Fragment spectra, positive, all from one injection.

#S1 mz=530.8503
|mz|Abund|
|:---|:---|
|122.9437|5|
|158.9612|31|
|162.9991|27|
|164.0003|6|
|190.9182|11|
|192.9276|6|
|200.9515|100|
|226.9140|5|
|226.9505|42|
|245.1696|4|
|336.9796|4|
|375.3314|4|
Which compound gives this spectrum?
Reads as inorganic or metal-containing ion. (p = 0.80). Observed at 9.1 min.

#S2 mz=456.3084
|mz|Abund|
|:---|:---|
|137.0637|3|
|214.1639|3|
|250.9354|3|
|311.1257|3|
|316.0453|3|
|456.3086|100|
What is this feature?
Tentative composition C26H43NNaO4+. Another ion of the same compound would help confirm this. Observed at 5.7 min.

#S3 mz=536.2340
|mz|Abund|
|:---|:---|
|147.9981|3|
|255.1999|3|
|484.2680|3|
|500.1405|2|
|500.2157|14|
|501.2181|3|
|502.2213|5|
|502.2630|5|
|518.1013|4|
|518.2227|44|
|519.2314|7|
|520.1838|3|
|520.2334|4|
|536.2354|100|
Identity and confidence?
Candidate ion formulas, none certain: C30H32F2N3O4+ (55% of fragment height); C27H33F3N3O5+ (55% of fragment height). Mass differences fit H2O to 518.2227, 2 H2O to 500.2157. Observed at 4.7 min.

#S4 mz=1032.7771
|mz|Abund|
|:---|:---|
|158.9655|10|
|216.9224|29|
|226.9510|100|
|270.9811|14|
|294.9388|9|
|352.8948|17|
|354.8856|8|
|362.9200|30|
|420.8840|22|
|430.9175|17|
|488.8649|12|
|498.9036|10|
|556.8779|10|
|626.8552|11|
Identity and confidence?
Likely salt cluster ion: C14O14ClF21Na9+. (p = 0.74). Observed at 10.9 min.

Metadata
Source given for the study: animalia
Instrument: maXis
Preparation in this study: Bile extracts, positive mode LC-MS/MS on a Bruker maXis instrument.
Material: bile
Method: positive mode LC-MS/MS, maXis
Dataset: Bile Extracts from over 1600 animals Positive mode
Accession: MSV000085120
